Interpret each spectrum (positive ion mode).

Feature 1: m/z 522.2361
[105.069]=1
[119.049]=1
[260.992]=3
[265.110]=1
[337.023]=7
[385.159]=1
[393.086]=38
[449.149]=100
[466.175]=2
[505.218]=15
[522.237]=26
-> Ranked ion formulas (unconfirmed): C23H40NO10S+ (84% of fragment height). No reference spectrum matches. tR 0.9 min.

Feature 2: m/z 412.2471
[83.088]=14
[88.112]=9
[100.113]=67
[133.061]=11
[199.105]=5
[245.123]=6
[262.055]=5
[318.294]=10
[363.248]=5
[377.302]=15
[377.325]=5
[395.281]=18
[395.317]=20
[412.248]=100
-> Low-mass fragments fit 100.113 C6H14N+, 88.112 C5H14N+. No formula scored well. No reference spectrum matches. tR 1.1 min.

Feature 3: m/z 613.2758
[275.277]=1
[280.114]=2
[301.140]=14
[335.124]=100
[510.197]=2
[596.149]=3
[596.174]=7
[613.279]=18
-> Ranked ion formulas (unconfirmed): C35H42NaO8+ (75% of fragment height). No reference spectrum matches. tR 1.1 min.

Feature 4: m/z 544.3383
[86.097]=2
[125.000]=3
[184.073]=89 [C5H15NO4P+]
[526.330]=10 [C28H49NO6P+]
[542.606]=2
[544.340]=100 [C28H51NO7P+ precursor]
-> A weak lead: LPC 20:4, C28H50NO7P, [M+H]+. tR 1.2 min.

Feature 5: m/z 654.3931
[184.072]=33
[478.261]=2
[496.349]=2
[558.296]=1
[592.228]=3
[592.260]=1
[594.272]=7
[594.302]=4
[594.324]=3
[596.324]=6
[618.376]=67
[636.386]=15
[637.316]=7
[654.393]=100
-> Ranked ion formulas (unconfirmed): C33H56N3O10+ (59% of fragment height). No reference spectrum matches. tR 1.4 min.

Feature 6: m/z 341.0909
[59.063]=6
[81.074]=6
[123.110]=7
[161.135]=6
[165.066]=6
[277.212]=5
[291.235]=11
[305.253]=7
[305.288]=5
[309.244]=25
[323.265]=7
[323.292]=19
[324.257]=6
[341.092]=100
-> Best ion formula, uncertain: C19H18O4P+. A better scan would help confirm this. tR 1.4 min.

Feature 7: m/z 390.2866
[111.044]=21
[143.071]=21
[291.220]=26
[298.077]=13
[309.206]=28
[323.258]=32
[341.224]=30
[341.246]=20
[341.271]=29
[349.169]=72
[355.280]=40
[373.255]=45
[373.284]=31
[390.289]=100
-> Low-mass fragments fit 143.071 C7H11O3+, 111.044 C6H7O2+. No formula scored well. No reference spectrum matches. tR 1.4 min.

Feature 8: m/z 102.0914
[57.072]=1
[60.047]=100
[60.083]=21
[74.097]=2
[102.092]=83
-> Best ion formula, uncertain: C5H12NO+. tR 1.5 min.

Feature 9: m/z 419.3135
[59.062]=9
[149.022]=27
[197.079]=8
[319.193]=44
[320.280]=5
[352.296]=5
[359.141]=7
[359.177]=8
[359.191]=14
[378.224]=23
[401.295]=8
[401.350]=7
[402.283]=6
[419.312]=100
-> Best ion formula, uncertain: C26H43O4+. The call may need more than this one scan. tR 1.9 min.

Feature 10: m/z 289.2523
[69.070]=2
[81.072]=3
[83.088]=2
[95.087]=3
[105.066]=2
[121.103]=8
[135.118]=13
[147.117]=3
[149.133]=8 [C11H17+]
[189.160]=4
[191.179]=100 [C14H23+]
[215.196]=2
[271.242]=6 [C20H31+]
[289.254]=59 [C20H33O+ precursor]
-> Best ion formula, uncertain: C20H33O+. The call may need more than this one scan. tR 2.1 min.

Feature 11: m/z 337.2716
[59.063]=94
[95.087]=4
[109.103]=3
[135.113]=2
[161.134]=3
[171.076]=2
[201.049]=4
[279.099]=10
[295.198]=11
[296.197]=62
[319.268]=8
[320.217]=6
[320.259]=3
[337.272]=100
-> Best ion formula, uncertain: C21H37O3+. tR 2.2 min.

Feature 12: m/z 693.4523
[377.120]=1
[377.196]=3
[437.210]=1
[552.392]=1
[573.338]=1
[573.414]=29 [C30H62KO7+]
[591.420]=1
[633.424]=21
[651.436]=1
[652.410]=1
[676.421]=1
[691.252]=1
[693.455]=100 [C34H70KO11+ precursor]
-> Best ion formula, uncertain: C34H70KO11+. This ion alone may not settle the call. tR 2.3 min.

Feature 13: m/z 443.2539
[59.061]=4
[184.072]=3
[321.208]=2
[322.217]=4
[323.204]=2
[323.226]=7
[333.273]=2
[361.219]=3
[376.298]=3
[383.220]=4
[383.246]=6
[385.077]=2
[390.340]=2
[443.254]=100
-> Low-mass fragments fit 59.061 C2H7N2+. No formula scored well. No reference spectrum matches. tR 2.4 min.

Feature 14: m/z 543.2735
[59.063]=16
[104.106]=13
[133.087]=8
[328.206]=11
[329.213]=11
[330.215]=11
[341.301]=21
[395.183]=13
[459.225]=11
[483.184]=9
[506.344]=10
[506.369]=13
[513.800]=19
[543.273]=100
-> Low-mass fragments fit 133.087 C6H13O3+, 104.106 C5H14NO+. Often a marker: 133.087 (polyethylene glycol unit), 104.106 (choline); isomers are possible. No formula scored well. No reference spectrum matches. tR 2.4 min.

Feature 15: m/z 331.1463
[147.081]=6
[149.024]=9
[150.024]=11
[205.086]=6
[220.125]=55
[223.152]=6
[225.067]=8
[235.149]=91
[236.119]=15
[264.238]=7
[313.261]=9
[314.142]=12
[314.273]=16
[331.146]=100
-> Ranked ion formulas (unconfirmed): C18H20FN2O3+ (59% of fragment height). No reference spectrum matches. tR 2.4 min.

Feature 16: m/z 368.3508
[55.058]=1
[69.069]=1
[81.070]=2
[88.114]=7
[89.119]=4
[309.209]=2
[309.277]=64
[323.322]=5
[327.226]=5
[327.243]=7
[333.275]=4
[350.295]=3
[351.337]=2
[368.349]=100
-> Losses from the precursor: C3H9N to 309.277. Ranked ion formulas (unconfirmed): C23H46NO2+ (35% of fragment height). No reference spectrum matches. tR 2.5 min.

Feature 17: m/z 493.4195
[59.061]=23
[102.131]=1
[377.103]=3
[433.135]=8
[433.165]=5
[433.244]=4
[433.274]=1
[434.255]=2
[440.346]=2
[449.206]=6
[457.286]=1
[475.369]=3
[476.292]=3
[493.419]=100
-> Best ion formula, uncertain: C26H57N2O6+. This ion alone may not settle the call. tR 2.5 min.

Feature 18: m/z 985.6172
[348.286]=18 [C20H39NNaO2+]
[349.282]=17 [C19H38N2NaO2+]
[461.262]=14
[504.302]=92
[637.307]=48
[638.306]=66
[654.315]=18 [C27H55NNaO11P2+]
[654.343]=14
[655.335]=57
[659.288]=100 [C26H54NaO13P2+]
[660.295]=51
[675.262]=77 [C24H50N2NaO14P2+]
[676.248]=13
[925.440]=5
-> Likely the lipid LPE 18:0 (C23H48NO7P, [2M+Na]+). This ion alone may not settle the call. tR 2.6 min.

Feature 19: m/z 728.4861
[184.072]=13 [C9H12O4+•]
[668.226]=1
[668.502]=2
[668.529]=4
[710.393]=1
[728.485]=100 [C39H71NO9P+ precursor]
-> Likely the lipid PS O-33:4 (C39H70NO9P, [M+H]+). tR 3.1 min.

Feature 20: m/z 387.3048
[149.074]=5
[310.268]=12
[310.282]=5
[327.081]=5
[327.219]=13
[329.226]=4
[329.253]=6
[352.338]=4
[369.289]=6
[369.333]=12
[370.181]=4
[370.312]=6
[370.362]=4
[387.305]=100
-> No formula scored well. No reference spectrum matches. tR 3.2 min.

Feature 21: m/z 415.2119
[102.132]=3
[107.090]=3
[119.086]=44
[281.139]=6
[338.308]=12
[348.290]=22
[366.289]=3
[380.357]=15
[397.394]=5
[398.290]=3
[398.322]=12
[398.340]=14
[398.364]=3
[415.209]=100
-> Low-mass fragments fit 119.086 C9H11+. No formula scored well. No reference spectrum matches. tR 3.2 min.

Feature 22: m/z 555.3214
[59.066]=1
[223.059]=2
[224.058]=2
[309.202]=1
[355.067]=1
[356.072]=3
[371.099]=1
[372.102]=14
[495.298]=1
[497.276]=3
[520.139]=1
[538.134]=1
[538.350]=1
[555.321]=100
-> Best ion formula, uncertain: C27H52KN2O5S+. This ion alone may not settle the call. tR 3.2 min.

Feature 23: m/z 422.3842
[71.088]=2
[85.102]=2
[89.060]=5
[133.082]=5
[169.026]=2
[195.117]=7
[195.130]=3
[310.202]=2
[323.222]=17
[340.210]=4
[381.191]=3
[381.263]=4
[405.358]=100 [C23H49O5+]
[422.383]=52 [C23H52NO5+ precursor]
-> Best ion formula, uncertain: C23H52NO5+. The call may need more than this one scan. tR 3.2 min.
Candidates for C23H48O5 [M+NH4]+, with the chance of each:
- 2-[2-[2-(2-pentadecoxyethoxy)ethoxy]ethoxy]ethanol, CCCCCCCCCCCCCCCOCCOCCOCCOCCO (0.26)
- something else (0.74)

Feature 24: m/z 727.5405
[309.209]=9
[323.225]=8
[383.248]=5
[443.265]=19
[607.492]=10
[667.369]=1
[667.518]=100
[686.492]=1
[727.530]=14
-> Losses from the precursor: C2H4O2 to 667.518. Ranked ion formulas (unconfirmed): C38H81O8P2+ (93% of fragment height). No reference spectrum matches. tR 3.3 min.

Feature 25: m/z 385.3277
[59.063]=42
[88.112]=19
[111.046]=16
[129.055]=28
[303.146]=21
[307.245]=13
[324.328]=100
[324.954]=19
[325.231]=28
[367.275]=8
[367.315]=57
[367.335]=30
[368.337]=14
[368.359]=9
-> Low-mass fragments fit 129.055 C6H9O3+, 88.112 C5H14N+. No formula scored well. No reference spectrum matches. tR 3.3 min.

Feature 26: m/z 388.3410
[57.072]=1
[71.084]=2
[83.047]=2
[101.060]=8 [C5H9O2+]
[111.043]=13
[128.954]=1
[129.054]=46 [C6H9O3+]
[147.063]=19
[241.180]=10
[259.189]=19 [C14H27O4+ (piece *OC(=O)CCCCC(=O)OCC(CC)CCCC)]
[347.299]=3
[371.221]=2
[371.242]=1
[371.315]=100 [C22H43O4+]
-> Likely Di(2-ethylhexyl) adipate, CCCCC(CC)COC(=O)CCCCC(=O)OCC(CC)CCCC (C22H42O4, [M+NH4]+). tR 3.6 min.
Candidates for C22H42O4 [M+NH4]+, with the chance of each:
- Di(2-ethylhexyl) adipate, CCCCC(CC)COC(=O)CCCCC(=O)OCC(CC)CCCC (0.85)
- Dioctyl adipate, CCCCCCCCOC(=O)CCCCC(=O)OCCCCCCCC (0.07)
- something else (0.08)

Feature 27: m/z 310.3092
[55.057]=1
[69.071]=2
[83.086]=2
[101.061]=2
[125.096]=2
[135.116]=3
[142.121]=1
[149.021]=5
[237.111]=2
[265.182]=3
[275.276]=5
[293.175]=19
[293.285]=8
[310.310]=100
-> Low-mass fragments fit 83.086 C6H11+. No formula scored well. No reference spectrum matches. tR 3.6 min.

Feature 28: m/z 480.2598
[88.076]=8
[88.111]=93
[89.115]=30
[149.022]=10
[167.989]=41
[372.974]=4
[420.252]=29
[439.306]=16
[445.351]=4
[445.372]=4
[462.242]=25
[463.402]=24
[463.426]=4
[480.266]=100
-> Low-mass fragments fit 88.111 C5H14N+, 88.076 C4H10NO+. No formula scored well. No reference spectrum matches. tR 3.7 min.

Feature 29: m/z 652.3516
[219.173]=2
[223.051]=1
[261.115]=1
[283.109]=1
[353.191]=1
[361.097]=2
[467.141]=4
[523.200]=8 [C26H37O7P2+]
[579.263]=14 [C30H45O7P2+]
[592.193]=1
[592.267]=1
[596.278]=1
[635.326]=100 [C34H53O7P2+]
[652.359]=45 [C34H56NO7P2+ precursor]
-> Best ion formula, uncertain: C34H56NO7P2+. tR 3.8 min.

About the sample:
Species: Mus musculus
Method: positive mode
Material: tibialis anterior skeletal muscle
Genotype: wild type
Study: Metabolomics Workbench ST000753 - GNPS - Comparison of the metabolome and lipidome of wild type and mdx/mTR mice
